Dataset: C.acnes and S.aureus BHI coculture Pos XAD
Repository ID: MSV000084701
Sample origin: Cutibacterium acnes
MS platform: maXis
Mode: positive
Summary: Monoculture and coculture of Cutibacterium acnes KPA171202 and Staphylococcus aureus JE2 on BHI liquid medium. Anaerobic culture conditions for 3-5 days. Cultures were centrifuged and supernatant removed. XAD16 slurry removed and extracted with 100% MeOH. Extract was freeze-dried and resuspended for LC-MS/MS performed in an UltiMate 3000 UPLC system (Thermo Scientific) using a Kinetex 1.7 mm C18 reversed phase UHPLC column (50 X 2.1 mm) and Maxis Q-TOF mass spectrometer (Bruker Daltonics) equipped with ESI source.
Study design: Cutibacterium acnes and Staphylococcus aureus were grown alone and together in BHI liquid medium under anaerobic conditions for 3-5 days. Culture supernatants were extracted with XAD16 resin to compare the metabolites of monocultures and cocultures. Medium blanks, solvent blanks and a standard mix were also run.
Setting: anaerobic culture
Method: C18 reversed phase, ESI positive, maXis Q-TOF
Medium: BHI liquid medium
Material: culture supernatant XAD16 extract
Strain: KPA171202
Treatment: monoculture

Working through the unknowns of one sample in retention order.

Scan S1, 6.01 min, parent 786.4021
Major: m/z 344.1815
Moderate: m/z 199.1081 [C9H15N2O3+] 215.1396 [C10H19N2O3+] 217.1336 227.1021 229.1539 244.1314 245.1150 296.1613 345.1830 583.3212 588.3065
Minor: m/z 120.0806 200.1109 229.1223 230.1145 [C9H16N3O4+] 247.1236 [C17H15N2+] 296.1965 326.1698 [C10H24N5O7+] 342.1819 455.2598 589.3115
Result: Likely formula C38H55N7O11 ([M+H]+, ion C38H56N7O11+). This scan alone may not settle the call. Estimated probability 0.75.

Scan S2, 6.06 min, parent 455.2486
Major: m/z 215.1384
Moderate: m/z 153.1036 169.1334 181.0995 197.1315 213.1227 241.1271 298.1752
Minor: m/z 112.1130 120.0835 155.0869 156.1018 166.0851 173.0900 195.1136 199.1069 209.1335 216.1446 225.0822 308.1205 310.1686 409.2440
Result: Best ion formula, uncertain: C21H35N4O7+.

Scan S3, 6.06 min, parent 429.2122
Major: m/z 159.0914 187.0881 [C11H11N2O+] 270.1236 [C12H18N2O5+•]
Moderate: m/z 125.0721 [C6H9N2O+] 130.0667 [C9H8N+] 132.0824 [C9H10N+] 132.1027 [C6H14NO2+] 133.0863 144.0825 [C10H10N+] 153.0657 158.0845 [C10H10N2+•] 169.0770 [C11H9N2+] 170.0614 [C11H8NO+] 225.1052 [C14H13N2O+] 226.1064 227.1529 229.1548 [C11H21N2O3+] 280.1094 [C16H14N3O2+] 298.1736 316.1649
Minor: m/z 160.0945 188.0695
Result: Likely formula C22H28N4O5 ([M+H]+, ion C22H29N4O5+). Estimated probability 0.79.
Ranked candidates for C22H28N4O5 [M+H]+: CC(C)CC(NC(=O)C(Cc1c[nH]c2ccccc12)NC(=O)C1CCC(=O)N1)C(=O)O (in silico) 0.08; CCC(C)C(NC(=O)C(Cc1c[nH]c2ccccc12)NC(=O)C1CCC(=O)N1)C(=O)O (in silico) 0.04; something else 0.88

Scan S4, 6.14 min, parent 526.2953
Major: m/z 245.1135
Moderate: m/z 120.0812 [C8H10N+] 197.1647 217.1310 [C8H17N4O3+] 225.1584 [C7H21N4O4+] 229.1546 342.1805 [C14H24N5O5+] 410.1706 [C17H24N5O7+] 427.2684 [C19H35N6O5+ (loss of C4H5NO2)] 455.2655 [C20H35N6O6+ (loss of C3H5NO)] 472.2901 [C20H38N7O6+ (loss of C3H2O)] 523.2526
Minor: m/z 98.0987 169.1709 [C10H21N2+] 195.1097 [C5H15N4O4+] 198.1688 209.0909 246.1168 343.1842 473.2896 486.2673 524.2510
Result: Best ion formula, uncertain: C23H40N7O7+. This spectrum alone may not be enough to confirm it. Estimated probability 0.63.

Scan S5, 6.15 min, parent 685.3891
Major: m/z 685.3901 [precursor]
Moderate: m/z 177.1136 212.1040 [C9H14N3O3+] 215.1413 229.1549 230.1139 243.1334 244.1279 572.3054 622.0254
Minor: m/z 133.0832 170.0596 [C9H9NNaO+] 183.1464 211.1444 213.0998 [C8H13N4O3+] 217.1322 245.1132 354.1614 459.2198 [C16H32N6NaO8+] 534.2195 573.3190 574.3052
Result: Likely formula C33H54N6O8 ([M+Na]+, ion C33H54N6NaO8+). This ion alone may not settle the call. Estimated probability 0.89.

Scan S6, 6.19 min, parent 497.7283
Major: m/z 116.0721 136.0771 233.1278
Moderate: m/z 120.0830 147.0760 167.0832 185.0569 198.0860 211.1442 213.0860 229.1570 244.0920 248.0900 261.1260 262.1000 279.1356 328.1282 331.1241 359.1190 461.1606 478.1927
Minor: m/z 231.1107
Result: Low-mass fragments fit 136.0771 C8H10NO+, 116.0721 C5H10NO2+. No formula scored well. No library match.

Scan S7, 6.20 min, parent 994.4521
Major: m/z 261.1227 376.1847 619.2697
Moderate: m/z 233.1269 262.1254 279.1335 359.1205 377.1920 478.1945 489.2688 506.1871 574.2553 591.2774 592.2773 620.2755 879.3900 [C42H55N8O13+] 994.4549 [precursor]
Minor: m/z 245.1093 [C17H13N2+] 326.2040 488.1801 509.2293 880.3903
Result: Best ion formula, uncertain: C47H64N9O15+. Estimated probability 0.61.

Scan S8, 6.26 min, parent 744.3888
Major: m/z 233.1288 700.3995
Moderate: m/z 229.1554 [C11H21N2O3+] 230.1121 234.1320 245.1152 261.1243 376.1841 462.2324 572.3366 701.4029 744.3940 [precursor]
Minor: m/z 169.1362 197.1280 [C8H18N2NaO2+] 211.1461 212.1026 [C7H15N3NaO3+] 215.1392 308.1947 344.1840 372.1925 683.3764 [C33H52N6NaO8+ (loss of CH3NO2)] 742.4365
Result: Likely formula C34H55N7O10 ([M+Na]+, ion C34H55N7NaO10+). This ion alone may not settle the call. Estimated probability 0.75.

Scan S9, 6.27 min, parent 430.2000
Major: m/z 174.0586 [C7H12NO2S+] 229.1551 [C11H21N2O3+]
Moderate: m/z 170.0587 [C8H10O4+•] 183.1485 202.0529 223.1134 230.1562 335.1575 [C18H25NO3S+•]
Minor: m/z 120.0853 [C5H14NS+] 131.0670 136.0758 [C8H10NO+] 141.1005 144.0794 154.0883 [C8H12NO2+] 175.0604 197.1336 [C15H17+] 212.1057 215.1477 [C12H23OS+] 235.1010 [C10H19O4S+] 271.1093 299.1056 382.1927
Result: Likely formula C19H31N3O6S ([M+H]+, ion C19H32N3O6S+). Class: Carboxylic acids and derivatives. Estimated probability 0.71.

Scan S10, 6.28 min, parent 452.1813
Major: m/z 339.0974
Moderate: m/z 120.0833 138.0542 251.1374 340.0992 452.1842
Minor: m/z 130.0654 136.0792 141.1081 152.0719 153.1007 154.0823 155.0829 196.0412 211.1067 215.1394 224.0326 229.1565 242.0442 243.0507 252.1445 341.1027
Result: Composition C19H31N3NaO6S+; not identified further. This scan alone may not settle the call.

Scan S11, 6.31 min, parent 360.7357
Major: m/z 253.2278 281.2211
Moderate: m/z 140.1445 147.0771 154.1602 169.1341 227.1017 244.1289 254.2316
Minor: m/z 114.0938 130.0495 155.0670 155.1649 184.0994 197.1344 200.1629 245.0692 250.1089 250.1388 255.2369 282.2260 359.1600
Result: Low-mass fragments fit 154.1602 C10H20N+, 147.0771 C5H11N2O3+, 140.1445 C9H18N+. No formula scored well. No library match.

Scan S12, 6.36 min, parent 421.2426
Major: m/z 151.1243 [C9H15N2+] 207.1126
Moderate: m/z 179.1177 208.1167 215.1383
Minor: m/z 120.0843 152.1275 180.1223 216.1414 322.1345
Result: Likely formula C21H32N4O5 ([M+H]+, ion C21H33N4O5+). Estimated probability 0.82.

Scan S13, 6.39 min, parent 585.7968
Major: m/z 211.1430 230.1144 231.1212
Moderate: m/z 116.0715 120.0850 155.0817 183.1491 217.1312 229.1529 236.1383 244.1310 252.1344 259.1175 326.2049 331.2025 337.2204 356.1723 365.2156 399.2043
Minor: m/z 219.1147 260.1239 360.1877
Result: Low-mass fragments fit 116.0715 C5H10NO2+. No formula scored well. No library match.

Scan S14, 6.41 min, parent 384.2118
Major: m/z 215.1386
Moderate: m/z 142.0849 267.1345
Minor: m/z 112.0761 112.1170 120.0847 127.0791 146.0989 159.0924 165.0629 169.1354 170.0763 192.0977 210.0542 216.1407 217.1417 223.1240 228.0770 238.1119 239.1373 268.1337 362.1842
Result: Composition C18H30N3O6+; not identified further. This scan alone may not settle the call.

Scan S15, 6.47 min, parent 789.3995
Major: m/z 406.1940
Moderate: m/z 229.1551 244.1281 407.1967
Minor: m/z 120.0839 130.0488 183.1509 187.1104 199.1082 211.1452 212.1059 215.1360 227.0990 230.1135 [C7H17N3NaO4+] 245.1135 255.1046 307.1259 331.1703 344.1842 428.2169 551.2616 583.3209
Result: Best ion formula, uncertain: C36H58N6NaO12+. Estimated probability 0.51.

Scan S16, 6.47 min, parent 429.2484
Major: m/z 171.0923 [C11H11N2+] 227.1545 [C15H19N2+] 298.1769 [C14H24N3O4+]
Moderate: m/z 130.0684 144.0814 [C10H10N+] 158.0837 159.0888 199.0880 [C12H11N2O+] 210.1289 [C15H16N+] 228.1563 270.1555 299.1768 [C18H23N2O2+] 316.1636 317.1681
Minor: m/z 172.0954 175.1080 [C7H15N2O3+] 181.0980 [C9H13N2O2+] 184.1137 [C13H14N+] 185.0921 198.1187 284.1814 312.1683
Result: Likely formula C23H32N4O4 ([M+H]+, ion C23H33N4O4+). Estimated probability 0.82.

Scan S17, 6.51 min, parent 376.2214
Major: m/z 174.1287 [C12H16N+] 263.1391
Moderate: m/z 106.0664 [C7H8N+] 118.0670 [C8H8N+] 160.1134 [C11H14N+] 164.0739 170.0613 [C11H8NO+] 171.0710 175.1303 217.1353 [C13H17N2O+] 231.1531 264.1407 309.1390
Minor: m/z 122.0614 [C7H8NO+] 165.0931 [C10H13O2+] 167.0847 181.0984 [C9H13N2O2+] 185.0950 193.1395 194.0819 [C10H12NO3+] 217.0934 232.1477
Result: Best ion formula, uncertain: C20H30N3O4+. This scan alone may not settle the call. Estimated probability 0.86.

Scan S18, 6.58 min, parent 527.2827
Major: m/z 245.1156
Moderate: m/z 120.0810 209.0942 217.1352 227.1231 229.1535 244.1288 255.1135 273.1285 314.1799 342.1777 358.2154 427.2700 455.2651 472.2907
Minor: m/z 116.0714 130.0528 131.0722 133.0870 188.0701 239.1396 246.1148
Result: Low-mass fragments fit 131.0722 C6H11O3+, 120.0810 C8H10N+, 116.0714 C5H10NO2+. No formula scored well. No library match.

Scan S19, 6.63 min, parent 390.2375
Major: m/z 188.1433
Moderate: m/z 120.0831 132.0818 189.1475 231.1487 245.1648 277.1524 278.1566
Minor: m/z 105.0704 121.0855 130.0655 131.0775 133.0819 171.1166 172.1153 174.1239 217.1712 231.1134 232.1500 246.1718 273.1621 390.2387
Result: Best ion formula, uncertain: C21H32N3O4+.

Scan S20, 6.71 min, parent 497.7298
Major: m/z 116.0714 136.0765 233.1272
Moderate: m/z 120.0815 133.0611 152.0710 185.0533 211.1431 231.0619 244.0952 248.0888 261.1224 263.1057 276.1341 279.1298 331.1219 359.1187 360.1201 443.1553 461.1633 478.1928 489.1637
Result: Low-mass fragments fit 120.0815 C8H10N+, 116.0714 C5H10NO2+. No formula scored well. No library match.

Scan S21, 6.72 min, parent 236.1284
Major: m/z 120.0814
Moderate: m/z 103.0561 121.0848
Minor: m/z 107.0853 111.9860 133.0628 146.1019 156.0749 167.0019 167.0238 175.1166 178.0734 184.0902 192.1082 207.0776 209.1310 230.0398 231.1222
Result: Low-mass fragments fit 120.0814 C8H10N+. Formula candidates: C13H18NO3+ (score 0.35, explains 31%). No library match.

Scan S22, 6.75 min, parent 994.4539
Major: m/z 261.1240 376.1864
Moderate: m/z 229.1564 [C11H21N2O3+] 233.1280 [C9H13N8+] 262.1286 279.1333 359.1199 377.1908 489.2702 506.1865 574.2495 591.2723 619.2731 620.2725 879.3923 994.4521 [precursor]
Minor: m/z 211.1465 [C11H19N2O2+] 331.1250 507.1895 573.2667 716.3230 880.3886
Result: Best ion formula, uncertain: C47H64N9O15+. Estimated probability 0.61.
